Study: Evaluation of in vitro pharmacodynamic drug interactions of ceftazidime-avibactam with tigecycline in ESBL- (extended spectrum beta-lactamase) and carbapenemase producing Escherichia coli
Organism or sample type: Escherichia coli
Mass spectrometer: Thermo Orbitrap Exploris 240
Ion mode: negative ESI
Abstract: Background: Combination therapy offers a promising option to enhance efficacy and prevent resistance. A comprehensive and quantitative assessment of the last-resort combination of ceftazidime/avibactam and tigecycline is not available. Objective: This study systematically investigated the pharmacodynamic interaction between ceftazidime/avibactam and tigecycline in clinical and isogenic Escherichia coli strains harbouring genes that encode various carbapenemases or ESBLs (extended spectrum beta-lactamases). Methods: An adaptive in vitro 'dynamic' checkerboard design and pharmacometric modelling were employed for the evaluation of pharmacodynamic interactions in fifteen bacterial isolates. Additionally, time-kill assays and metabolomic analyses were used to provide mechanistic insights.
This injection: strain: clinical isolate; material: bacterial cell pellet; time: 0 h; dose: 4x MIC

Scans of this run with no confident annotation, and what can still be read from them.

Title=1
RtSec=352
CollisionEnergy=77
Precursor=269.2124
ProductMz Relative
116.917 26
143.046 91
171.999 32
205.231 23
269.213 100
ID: Tentative composition C16H29O3-. Much of the strong signal is not assigned to this ion. The spectrum may be mixed.

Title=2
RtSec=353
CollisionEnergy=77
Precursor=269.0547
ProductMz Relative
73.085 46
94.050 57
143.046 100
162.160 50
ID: The ion is C8H14ClN2O6-. Another ion of the same compound would help confirm this. The spectrum may be mixed.

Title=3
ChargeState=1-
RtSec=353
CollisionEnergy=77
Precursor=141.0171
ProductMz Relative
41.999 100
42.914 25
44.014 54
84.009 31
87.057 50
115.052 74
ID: Tentative composition C4H6NaO4-. Another ion of the same compound would help confirm this. Much of the strong signal is not assigned to this ion.

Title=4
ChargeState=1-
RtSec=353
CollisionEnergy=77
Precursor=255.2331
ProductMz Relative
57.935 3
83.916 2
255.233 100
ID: Tentative composition C16H31O2-. A better scan would help confirm this.

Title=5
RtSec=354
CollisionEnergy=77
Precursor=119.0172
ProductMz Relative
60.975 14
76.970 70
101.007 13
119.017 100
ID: Tentative composition C4H7O2S-. Likely class: Sulfonyls.
Annotated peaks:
60.975 CHOS-
76.970 CHO2S-
101.007 C4H5OS-
119.017 C4H7O2S- (precursor)

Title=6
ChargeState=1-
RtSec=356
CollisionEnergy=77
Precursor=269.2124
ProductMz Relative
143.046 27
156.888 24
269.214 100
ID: Tentative composition C16H29O3-. A better scan would help confirm this. The spectrum may be mixed.

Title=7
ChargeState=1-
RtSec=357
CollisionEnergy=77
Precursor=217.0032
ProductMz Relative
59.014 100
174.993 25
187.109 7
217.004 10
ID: Tentative composition C4H9O8S-. Another ion of the same compound would help confirm this.
Annotated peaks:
59.014 C2H3O2-
174.993 C2H7O7S-
217.004 C4H9O8S- (precursor)

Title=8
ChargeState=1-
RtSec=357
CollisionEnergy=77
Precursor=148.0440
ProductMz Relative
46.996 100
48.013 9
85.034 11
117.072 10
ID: Tentative composition C5H10NO2S-.
Annotated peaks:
46.996 CH3S-

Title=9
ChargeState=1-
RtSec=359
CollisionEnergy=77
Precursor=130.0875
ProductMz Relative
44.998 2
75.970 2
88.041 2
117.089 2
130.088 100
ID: The ion is C6H12NO2-. A better scan would help confirm this.
Annotated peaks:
44.998 CHO2-
88.041 C3H6NO2-
130.088 C6H12NO2- (precursor)

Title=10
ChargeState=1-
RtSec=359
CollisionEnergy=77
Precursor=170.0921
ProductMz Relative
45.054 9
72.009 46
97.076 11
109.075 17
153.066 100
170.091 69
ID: Mass differences fit NH3 to 153.066. Formula: undetermined. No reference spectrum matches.

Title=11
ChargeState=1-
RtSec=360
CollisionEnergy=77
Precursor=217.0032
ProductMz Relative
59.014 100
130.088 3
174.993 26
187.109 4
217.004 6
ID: Mass differences fit C2H2O to 174.993. Ranked ion formulas (unconfirmed): C4H11O6P2- (score 0.28, explains 65%). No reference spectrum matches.

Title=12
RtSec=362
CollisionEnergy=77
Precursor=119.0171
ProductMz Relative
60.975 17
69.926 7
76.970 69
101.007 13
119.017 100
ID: Tentative composition C4H7O2S-. Likely class: Sulfonyls.
Annotated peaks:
60.975 CHOS-
76.970 CHO2S-
101.007 C4H5OS-
119.017 C4H7O2S- (precursor)

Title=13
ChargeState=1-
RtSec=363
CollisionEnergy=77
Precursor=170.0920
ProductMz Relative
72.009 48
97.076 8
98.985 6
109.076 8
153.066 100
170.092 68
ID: Mass differences fit NH3 to 153.066. Formula: undetermined. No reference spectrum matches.

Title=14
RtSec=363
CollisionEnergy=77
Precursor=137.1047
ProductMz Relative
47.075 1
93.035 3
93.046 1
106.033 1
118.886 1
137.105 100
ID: Formula: undetermined. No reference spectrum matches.

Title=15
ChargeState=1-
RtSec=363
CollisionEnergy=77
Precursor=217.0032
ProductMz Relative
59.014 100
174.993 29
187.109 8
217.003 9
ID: Mass differences fit C2H2O to 174.993. Ranked ion formulas (unconfirmed): C4H11O6P2- (score 0.34, explains 66%). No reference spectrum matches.

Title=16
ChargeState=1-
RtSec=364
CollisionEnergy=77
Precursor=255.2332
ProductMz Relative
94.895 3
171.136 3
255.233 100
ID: Tentative composition C16H31O2-. A better scan would help confirm this.

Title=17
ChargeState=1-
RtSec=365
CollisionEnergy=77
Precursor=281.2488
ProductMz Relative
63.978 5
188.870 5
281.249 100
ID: The ion is C18H33O2-. A better scan would help confirm this.

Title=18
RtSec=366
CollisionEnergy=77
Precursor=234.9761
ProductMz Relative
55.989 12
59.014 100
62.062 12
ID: Likely inorganic or metal-containing ion. A better scan would help confirm this.

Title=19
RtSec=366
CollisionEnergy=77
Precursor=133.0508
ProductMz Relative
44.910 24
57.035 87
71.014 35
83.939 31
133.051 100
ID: The ion is C5H9O4-. The spectrum may be mixed.
Annotated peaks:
57.035 C3H5O-
71.014 C3H3O2-
133.051 C5H9O4- (precursor)
Candidates, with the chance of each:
0.30 4-Hydroxy-2-butanone, CC(=O)CCO as [M+HCOO]-
0.05 2-(hydroxymethyl)-3-methoxypropanoic acid, COCC(CO)C(=O)O as [M-H]- (in silico)
0.65 something else
